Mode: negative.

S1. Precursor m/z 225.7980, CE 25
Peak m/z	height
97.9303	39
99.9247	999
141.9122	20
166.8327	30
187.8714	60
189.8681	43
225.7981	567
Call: Likely inorganic or metal-containing ion. (p = 0.80). RT = 0.9 min

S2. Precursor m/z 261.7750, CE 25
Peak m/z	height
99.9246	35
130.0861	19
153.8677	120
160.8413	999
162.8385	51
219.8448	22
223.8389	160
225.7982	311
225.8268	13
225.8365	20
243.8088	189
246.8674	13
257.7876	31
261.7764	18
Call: Likely inorganic or metal-containing ion. (p = 0.80). RT = 0.9 min

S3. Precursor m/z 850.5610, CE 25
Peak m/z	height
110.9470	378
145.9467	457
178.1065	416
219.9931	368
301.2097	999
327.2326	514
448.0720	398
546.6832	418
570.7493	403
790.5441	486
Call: A weak lead: PE 40:6, C45H78NO8P, [M+CH3COO]-. RT = 0.9 min

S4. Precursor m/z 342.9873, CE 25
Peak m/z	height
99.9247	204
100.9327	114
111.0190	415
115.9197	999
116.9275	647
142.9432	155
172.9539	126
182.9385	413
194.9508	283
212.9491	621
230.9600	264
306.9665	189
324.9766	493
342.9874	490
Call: Likely inorganic or metal-containing ion. (p = 0.80). RT = 1.0 min

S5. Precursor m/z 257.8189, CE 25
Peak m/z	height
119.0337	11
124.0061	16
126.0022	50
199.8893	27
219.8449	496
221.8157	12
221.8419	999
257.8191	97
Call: Likely inorganic or metal-containing ion. A better scan would help confirm this. (p = 0.78). RT = 0.9 min

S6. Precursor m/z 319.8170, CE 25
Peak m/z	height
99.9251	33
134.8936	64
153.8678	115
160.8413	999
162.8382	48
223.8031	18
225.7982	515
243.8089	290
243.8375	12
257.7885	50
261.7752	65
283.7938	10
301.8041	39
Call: Likely inorganic or metal-containing ion. (p = 0.80). RT = 0.9 min

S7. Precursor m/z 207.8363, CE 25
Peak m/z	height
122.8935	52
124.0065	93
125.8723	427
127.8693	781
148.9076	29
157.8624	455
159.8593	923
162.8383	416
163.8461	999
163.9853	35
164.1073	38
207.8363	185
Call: Likely inorganic or metal-containing ion. (p = 0.80). RT = 0.9 min

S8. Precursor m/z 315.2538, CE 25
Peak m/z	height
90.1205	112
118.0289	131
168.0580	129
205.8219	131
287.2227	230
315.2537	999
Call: Best ion formula, uncertain: C18H35O4-. RT = 0.9 min

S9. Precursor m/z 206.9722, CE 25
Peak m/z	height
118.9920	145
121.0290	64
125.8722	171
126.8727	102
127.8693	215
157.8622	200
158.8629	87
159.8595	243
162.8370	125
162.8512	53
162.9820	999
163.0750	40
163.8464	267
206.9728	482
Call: Likely inorganic or metal-containing ion. (p = 0.80). RT = 0.9 min

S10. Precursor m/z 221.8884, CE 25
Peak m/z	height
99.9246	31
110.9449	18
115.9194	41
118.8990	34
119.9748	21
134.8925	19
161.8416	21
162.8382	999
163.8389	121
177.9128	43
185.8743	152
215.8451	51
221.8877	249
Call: Likely inorganic or metal-containing ion. (p = 0.80) The spectrum may be mixed. RT = 0.9 min

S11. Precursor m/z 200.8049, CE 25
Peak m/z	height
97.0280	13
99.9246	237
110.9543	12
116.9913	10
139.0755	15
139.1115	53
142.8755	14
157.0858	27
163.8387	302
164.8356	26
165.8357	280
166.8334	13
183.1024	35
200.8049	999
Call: Likely inorganic or metal-containing ion. (p = 0.80) The spectrum may be mixed. RT = 0.9 min

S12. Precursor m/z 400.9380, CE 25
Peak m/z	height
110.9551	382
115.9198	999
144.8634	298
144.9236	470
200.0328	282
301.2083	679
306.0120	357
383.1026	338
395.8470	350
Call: Likely inorganic or metal-containing ion. A better scan would help confirm this. (p = 0.78). RT = 0.9 min

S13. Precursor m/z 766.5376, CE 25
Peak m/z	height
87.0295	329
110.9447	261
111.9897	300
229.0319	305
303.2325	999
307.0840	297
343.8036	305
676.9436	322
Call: Composition C43H77NO8P-; not identified further. A better scan would help confirm this. RT = 0.9 min

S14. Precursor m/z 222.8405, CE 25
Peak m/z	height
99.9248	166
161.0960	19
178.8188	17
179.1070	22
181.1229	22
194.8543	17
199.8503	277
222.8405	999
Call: Likely inorganic or metal-containing ion. (p = 0.80). RT = 0.8 min

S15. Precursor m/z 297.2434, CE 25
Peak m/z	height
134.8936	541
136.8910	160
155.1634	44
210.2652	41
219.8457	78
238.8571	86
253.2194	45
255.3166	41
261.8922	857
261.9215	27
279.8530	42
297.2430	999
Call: Best ion formula, uncertain: C18H33O3-. A better scan would help confirm this. Much of the strong signal is not assigned to this ion. The spectrum may be mixed. RT = 0.9 min

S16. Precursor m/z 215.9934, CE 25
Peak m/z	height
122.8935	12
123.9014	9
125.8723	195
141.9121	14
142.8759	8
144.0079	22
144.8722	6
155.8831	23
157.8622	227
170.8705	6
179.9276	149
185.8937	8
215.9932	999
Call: Likely inorganic or metal-containing ion. (p = 0.80) The spectrum may be mixed. RT = 0.9 min

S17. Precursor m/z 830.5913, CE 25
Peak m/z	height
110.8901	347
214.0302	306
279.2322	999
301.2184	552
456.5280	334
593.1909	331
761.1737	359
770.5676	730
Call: A weak lead: PC 36:2, C44H84NO8P, [M+HCOO]-. (p = 0.51). RT = 0.9 min.
Peaks:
770.5676 C43H81NO8P- (C2H4O2 lost)
279.2322 C18H31O2-

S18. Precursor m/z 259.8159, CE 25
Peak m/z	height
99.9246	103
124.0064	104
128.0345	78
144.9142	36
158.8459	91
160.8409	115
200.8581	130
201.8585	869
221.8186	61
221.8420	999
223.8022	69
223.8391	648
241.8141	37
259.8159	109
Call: Likely inorganic or metal-containing ion. (p = 0.80). RT = 1.0 min

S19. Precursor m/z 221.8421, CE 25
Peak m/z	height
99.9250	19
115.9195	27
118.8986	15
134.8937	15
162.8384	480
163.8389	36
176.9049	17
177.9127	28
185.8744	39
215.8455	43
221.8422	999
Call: Likely inorganic or metal-containing ion. (p = 0.80). RT = 0.9 min

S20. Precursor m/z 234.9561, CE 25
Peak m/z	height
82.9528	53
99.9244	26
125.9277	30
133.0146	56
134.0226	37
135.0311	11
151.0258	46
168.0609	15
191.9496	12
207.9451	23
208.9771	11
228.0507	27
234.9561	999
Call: Losses from the precursor: HCN to 207.9451, HNCO to 191.9496. No formula scored well. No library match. RT = 1.0 min

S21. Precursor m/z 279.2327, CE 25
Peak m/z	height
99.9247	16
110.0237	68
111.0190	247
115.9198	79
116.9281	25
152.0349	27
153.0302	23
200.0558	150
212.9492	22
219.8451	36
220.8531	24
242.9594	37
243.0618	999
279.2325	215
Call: Best ion formula, uncertain: C18H31O2-. A better scan would help confirm this. Much of the strong signal is not assigned to this ion. The spectrum may be mixed. RT = 0.9 min

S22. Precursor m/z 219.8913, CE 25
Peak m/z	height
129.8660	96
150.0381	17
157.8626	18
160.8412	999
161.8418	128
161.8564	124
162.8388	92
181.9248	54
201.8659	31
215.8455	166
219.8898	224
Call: Likely inorganic or metal-containing ion. (p = 0.80) The spectrum may be mixed. RT = 0.9 min

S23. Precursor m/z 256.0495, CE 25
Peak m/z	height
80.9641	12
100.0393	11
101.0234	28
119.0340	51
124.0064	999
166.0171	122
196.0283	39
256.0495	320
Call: Likely formula C7H15NO7S ([M-H]-, ion C7H14NO7S-). A better scan would help confirm this. (p = 0.87). RT = 1.0 min.
Peaks:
256.0495 precursor
166.0171 C4H8NO4S- (C3H6O3 lost)
124.0064 C2H6NO3S-
119.0340 C4H7O4-

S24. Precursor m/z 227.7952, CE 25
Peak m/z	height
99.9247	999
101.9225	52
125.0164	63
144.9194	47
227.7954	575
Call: Likely inorganic or metal-containing ion. (p = 0.65). RT = 0.9 min

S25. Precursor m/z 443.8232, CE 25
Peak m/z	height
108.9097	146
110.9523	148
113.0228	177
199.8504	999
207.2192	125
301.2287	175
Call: Likely inorganic or metal-containing ion. A better scan would help confirm this. (p = 0.78). RT = 0.9 min

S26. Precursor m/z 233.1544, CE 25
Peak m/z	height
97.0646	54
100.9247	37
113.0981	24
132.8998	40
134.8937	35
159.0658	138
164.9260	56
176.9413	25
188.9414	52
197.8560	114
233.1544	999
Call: Likely inorganic or metal-containing ion. A better scan would help confirm this. (p = 0.78). RT = 0.9 min

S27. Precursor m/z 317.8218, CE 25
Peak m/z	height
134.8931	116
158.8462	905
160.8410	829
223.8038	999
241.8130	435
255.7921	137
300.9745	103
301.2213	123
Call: Likely inorganic or metal-containing ion. (p = 0.65). RT = 0.9 min

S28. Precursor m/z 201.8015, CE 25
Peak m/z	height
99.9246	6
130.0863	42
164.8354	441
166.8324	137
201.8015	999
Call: Likely inorganic or metal-containing ion. (p = 0.80). RT = 0.9 min

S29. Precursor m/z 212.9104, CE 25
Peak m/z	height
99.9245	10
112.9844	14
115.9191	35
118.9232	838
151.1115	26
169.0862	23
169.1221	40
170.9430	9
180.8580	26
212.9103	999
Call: Likely inorganic or metal-containing ion. A better scan would help confirm this. (p = 0.78). RT = 0.9 min

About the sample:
Species: Mus musculus
Mass spectrometer: Thermo Q Exactive Plus Orbitrap
Material: liver
Treatment: 24 h fasting, no NAC
Genotype: wild type
Method: negative mode, reversed phase C18
This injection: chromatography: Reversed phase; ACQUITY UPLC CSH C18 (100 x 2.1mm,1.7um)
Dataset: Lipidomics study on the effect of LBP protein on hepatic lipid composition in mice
